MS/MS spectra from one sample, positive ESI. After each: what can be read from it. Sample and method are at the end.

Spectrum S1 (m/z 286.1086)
198.0922 = 100 C13H12NO+ (loss of C3H4O3)
181.0660 = 27 C13H9O+
226.0874 = 25 C14H12NO2+ (loss of C2H4O2)
199.0957 = 20
183.0686 = 15 C12H9NO+•
258.1112 = 13
131.0485 = 13
196.0749 = 13
223.0885 = 10
227.0893 = 6
267.1126 = 6
137.0615 = 5
180.0874 = 5
130.0665 = 5 C9H8N+
182.0723 = 5
153.0724 = 4
197.0822 = 4
268.1128 = 4
132.0594 = 4
201.0588 = 4
206.0817 = 4
185.0772 = 3
224.0910 = 3
211.0802 = 3
171.0821 = 3
-> Ion C16H16NO4+, likely [M+H]+ of C16H15NO4; structure open. Observed at 4.0 min.

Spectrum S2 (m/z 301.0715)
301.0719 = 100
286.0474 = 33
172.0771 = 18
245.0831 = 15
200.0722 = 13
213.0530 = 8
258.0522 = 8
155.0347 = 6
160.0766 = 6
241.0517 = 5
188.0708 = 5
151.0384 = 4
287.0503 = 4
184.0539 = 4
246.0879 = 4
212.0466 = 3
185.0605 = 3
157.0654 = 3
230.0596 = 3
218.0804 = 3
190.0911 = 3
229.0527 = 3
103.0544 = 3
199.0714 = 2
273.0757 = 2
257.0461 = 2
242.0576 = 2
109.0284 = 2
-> Ion formula C16H13O6+; adduct and structure open. Observed at 3.9 min.

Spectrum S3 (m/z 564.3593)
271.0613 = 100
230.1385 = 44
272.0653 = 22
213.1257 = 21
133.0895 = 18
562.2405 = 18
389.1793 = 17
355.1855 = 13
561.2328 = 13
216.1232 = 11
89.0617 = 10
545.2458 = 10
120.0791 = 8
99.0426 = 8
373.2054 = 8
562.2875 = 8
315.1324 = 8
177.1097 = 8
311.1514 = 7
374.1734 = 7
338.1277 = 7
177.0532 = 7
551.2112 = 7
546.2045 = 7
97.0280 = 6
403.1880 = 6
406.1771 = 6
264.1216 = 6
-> Tentative composition C24H54NO13+. A better scan would help confirm this. Observed at 3.8 min.

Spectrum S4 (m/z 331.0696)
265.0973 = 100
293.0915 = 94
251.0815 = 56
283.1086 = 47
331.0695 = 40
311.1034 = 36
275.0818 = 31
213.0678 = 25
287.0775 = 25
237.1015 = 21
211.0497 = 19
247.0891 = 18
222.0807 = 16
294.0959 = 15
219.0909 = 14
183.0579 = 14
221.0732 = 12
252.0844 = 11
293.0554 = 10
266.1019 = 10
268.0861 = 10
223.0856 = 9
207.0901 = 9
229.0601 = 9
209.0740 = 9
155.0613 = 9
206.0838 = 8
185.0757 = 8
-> Ion formula C17H12N2NaO4+; adduct and structure open. This ion alone may not settle the call. Some main peaks are unassigned, so the spectrum may be mixed. Observed at 4.6 min.

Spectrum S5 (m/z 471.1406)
309.0876 = 100 C17H13N2O4+
291.0764 = 54 C17H11N2O3+
247.0873 = 47 C16H11N2O+
263.0814 = 40
281.0929 = 29 C16H13N2O3+
310.0908 = 20
292.0817 = 15
265.0974 = 12 C16H13N2O2+
248.0902 = 9
264.0879 = 7 C13H14NO5+
282.0971 = 7
293.0898 = 6
393.1122 = 5
394.1162 = 5 C18H20NO9+ (loss of C5H3N)
327.0959 = 4
299.1024 = 4
471.1372 = 4 C23H23N2O9+ (precursor)
246.1128 = 4
453.1331 = 4
266.1022 = 3
311.0930 = 3
246.0794 = 3
429.2379 = 3
311.1362 = 3
423.1315 = 2
333.0844 = 2
219.0944 = 2
279.0767 = 2
-> Ion C23H23N2O9+, likely [M+H]+ of C23H22N2O9; structure open. Observed at 4.2 min.

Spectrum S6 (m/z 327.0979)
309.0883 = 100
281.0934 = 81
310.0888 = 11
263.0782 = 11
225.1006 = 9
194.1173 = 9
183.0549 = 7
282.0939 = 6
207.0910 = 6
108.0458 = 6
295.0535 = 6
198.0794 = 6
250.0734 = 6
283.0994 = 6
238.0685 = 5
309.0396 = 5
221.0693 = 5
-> Precursor loses H2O to 309.0883, CH2O2 to 281.0934. Observed at 4.7 min.

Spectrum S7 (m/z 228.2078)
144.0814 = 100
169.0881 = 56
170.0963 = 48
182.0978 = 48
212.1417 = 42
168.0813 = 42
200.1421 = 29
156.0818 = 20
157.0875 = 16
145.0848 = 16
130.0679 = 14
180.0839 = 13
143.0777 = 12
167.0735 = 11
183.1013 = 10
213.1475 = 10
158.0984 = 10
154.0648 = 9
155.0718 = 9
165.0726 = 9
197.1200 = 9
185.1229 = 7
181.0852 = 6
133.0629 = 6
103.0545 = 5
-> Not annotated. Observed at 4.1 min.

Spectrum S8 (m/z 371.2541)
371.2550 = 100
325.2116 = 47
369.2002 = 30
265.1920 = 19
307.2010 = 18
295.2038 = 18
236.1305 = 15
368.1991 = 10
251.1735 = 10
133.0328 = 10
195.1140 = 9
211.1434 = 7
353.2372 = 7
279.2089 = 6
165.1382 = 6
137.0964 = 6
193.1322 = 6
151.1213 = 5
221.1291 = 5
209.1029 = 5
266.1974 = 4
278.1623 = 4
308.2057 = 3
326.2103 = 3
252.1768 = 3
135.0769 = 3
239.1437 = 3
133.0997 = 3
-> Precursor loses C2H6O to 325.2116. By mass alone: 137.0964 C9H13O+. Observed at 4.0 min.

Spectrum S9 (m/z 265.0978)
206.0843 = 100 C14H10N2+•
265.0974 = 91 C16H13N2O2+ (precursor)
247.0873 = 38 C16H11N2O+ (loss of H2O)
207.0901 = 29
219.0925 = 27 C15H11N2+ (loss of CH2O2)
185.0716 = 12 C11H9N2O+ (loss of C5H4O)
167.0611 = 11 C11H7N2+ (piece *c1nccc2c1[nH]c1ccccc12)
235.0870 = 10 C15H11N2O+ (loss of CH2O)
248.0921 = 9
220.0955 = 5
208.0964 = 4
205.0763 = 4
140.0517 = 2
-> Likely Perlolyrine, OCc1ccc(-c2nccc3c2[nH]c2ccccc23)o1 (C16H12N2O2, [M+H]+). Observed at 4.0 min.
Chance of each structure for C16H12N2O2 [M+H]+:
Perlolyrine, OCc1ccc(-c2nccc3c2[nH]c2ccccc23)o1, p=0.74
something else, p=0.26

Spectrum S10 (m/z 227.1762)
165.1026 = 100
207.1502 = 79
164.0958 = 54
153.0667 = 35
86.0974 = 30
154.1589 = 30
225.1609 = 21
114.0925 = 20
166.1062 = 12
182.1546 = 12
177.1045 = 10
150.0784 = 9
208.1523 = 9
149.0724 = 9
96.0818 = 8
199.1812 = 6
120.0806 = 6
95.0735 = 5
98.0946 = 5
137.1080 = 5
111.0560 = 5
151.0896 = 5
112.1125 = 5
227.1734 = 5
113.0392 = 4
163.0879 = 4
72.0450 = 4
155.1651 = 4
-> Tentative composition C12H23N2O2+. Observed at 4.3 min.

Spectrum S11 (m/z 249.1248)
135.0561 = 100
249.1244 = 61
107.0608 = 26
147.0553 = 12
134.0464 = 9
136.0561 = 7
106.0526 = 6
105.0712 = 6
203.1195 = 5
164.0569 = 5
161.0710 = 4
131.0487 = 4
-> Candidate ion formulas, none certain: C13H17N2O3+ 0.69. Top candidate: [M+H]+ of C13H16N2O3. If C13H17N2O3+: assigned ions: 203.1195 C12H15N2O+, 161.0710 C9H9N2O+, 147.0553 C8H7N2O+, 135.0561 C7H7N2O+, 107.0608 C6H7N2+, 105.0712 C8H9+. Observed at 3.8 min.

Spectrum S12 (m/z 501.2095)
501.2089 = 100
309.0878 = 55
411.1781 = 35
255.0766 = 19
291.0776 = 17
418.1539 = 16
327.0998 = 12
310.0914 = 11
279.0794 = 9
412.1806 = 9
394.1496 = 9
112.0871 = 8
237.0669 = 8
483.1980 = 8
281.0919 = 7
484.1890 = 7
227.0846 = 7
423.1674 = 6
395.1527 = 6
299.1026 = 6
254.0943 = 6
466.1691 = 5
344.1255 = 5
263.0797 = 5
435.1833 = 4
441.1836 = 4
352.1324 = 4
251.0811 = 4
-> Precursor loses H2O to 483.1980. By mass alone: 112.0871 C5H10N3+. Observed at 3.9 min.

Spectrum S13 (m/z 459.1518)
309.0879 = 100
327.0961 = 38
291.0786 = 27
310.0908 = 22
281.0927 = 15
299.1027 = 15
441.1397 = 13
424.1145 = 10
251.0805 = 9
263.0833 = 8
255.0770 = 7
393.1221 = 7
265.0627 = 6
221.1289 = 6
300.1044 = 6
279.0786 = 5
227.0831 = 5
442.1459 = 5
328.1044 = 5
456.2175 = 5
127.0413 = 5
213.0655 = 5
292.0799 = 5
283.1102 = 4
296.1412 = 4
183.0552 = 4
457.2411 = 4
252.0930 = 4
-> Precursor loses H2O + NH3 to 424.1145. Candidate ion formulas, none certain: C21H23N4O8+ 0.31. Observed at 4.1 min.

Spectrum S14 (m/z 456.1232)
263.0817 = 100 C16H11N2O2+
309.0880 = 92 C17H13N2O4+
281.0934 = 68 C16H13N2O3+
299.1035 = 64 C16H15N2O4+
327.0973 = 63 C21H15N2S+
392.1238 = 50
428.1454 = 42
264.0865 = 38
374.1154 = 29 C21H16N3O4+ (loss of CH6O2S)
291.0765 = 19 C17H11N2O3+
410.1395 = 18
279.0756 = 16 C13H13NO6+•
310.0907 = 13
247.0866 = 12 C16H11N2O+
438.1182 = 12
393.1296 = 11
375.1179 = 11
347.0905 = 11 C19H13N3O4+•
251.0803 = 10
265.0952 = 9
282.0958 = 9
246.0784 = 8
300.1082 = 8
304.0835 = 7 C15H14NO6+
376.1241 = 7
195.0537 = 6
366.1062 = 6
365.1014 = 6
-> Tentative composition C22H22N3O6S+. Observed at 4.6 min.

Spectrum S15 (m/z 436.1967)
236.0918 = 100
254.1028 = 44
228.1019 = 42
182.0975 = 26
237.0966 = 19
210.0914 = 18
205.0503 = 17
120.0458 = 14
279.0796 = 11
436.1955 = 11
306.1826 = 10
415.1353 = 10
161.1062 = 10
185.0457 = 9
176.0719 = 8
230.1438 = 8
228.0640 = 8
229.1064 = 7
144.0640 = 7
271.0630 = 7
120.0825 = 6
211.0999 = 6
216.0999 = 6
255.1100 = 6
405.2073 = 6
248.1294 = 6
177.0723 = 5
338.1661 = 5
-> Not annotated. Observed at 4.1 min.

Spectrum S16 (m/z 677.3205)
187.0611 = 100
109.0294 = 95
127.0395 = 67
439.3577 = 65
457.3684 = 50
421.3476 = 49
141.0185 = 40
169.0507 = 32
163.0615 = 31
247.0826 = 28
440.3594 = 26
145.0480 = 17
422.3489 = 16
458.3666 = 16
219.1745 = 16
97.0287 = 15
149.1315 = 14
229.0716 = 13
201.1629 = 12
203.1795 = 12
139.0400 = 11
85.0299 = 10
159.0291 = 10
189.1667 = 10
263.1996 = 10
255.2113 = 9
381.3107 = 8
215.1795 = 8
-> By mass alone: 139.0400 C7H7O3+, 127.0395 C6H7O3+, 109.0294 C6H5O2+, 97.0287 C5H5O2+. Observed at 4.8 min.

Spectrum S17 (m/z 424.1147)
263.0823 = 100 C16H11N2O2+
281.0929 = 31 C16H13N2O3+
309.0874 = 22 C17H13N2O4+
264.0851 = 19
291.0767 = 8 C17H11N2O3+
282.0952 = 6
424.1148 = 5 C21H18N3O7+ (precursor)
310.0900 = 5
206.0843 = 4
354.1256 = 3
235.0872 = 3
406.1028 = 3
-> Ion C21H18N3O7+, likely [M+H]+ of C21H17N3O7; structure open. Observed at 4.7 min.
Chance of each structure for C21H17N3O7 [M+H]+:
O=C(O)CC(NC(=O)c1cc2c([nH]c3ccccc32)c(-c2ccc(CO)o2)n1)C(=O)O (in silico), p=0.17
something else, p=0.83

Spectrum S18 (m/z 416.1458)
309.0874 = 100 C17H13N2O4+
291.0774 = 27 C17H11N2O3+
327.0981 = 25 C17H15N2O5+ (loss of C3H7NO2)
281.0932 = 23 C16H13N2O3+
310.0902 = 21
299.1036 = 21 C16H15N2O4+
398.1343 = 19
263.0811 = 15
255.0762 = 13
227.0827 = 12 C13H11N2O2+
237.0674 = 9 C14H9N2O2+
251.0812 = 9
416.1432 = 6 C20H22N3O7+ (precursor)
265.0623 = 6 C15H9N2O3+
229.0629 = 5
328.1012 = 5
300.1066 = 5
211.0496 = 5
239.0818 = 5 C14H11N2O2+
238.0722 = 5 C11H12NO5+
279.0770 = 5 C16H11N2O3+
235.0874 = 4 C15H11N2O+
326.1147 = 4 C17H16N3O4+ (loss of C3H6O3)
182.0586 = 4
282.0948 = 4
292.0812 = 4
399.1371 = 4
185.0722 = 4
-> Ion C20H22N3O7+, likely [M+H]+ of C20H21N3O7; structure open. Observed at 4.4 min.

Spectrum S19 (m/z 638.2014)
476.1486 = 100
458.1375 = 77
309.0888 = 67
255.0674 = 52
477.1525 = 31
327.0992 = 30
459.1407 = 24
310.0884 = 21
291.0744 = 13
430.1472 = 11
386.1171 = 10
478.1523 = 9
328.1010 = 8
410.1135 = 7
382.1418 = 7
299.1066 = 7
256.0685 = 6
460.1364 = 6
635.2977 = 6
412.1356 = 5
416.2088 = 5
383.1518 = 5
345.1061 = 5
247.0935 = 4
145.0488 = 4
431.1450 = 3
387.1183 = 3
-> Precursor loses C6H10O5 to 476.1486, C6H12O6 to 458.1375. Observed at 4.7 min.

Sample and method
Source given for the study: food fermentation metagenome
Instrument: maXis
Preparation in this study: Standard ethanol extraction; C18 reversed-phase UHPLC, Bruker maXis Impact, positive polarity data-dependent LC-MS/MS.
Material: Soybean_derived_products
Extract: ethanol
Dose: 10 uL injection
Food description: 5 Fermented soybean chili paste back
Method: maXis Impact, C18 RP-UHPLC, positive mode LC-MS/MS
Data set: GFOP - Food - Plate4 fermented
Repository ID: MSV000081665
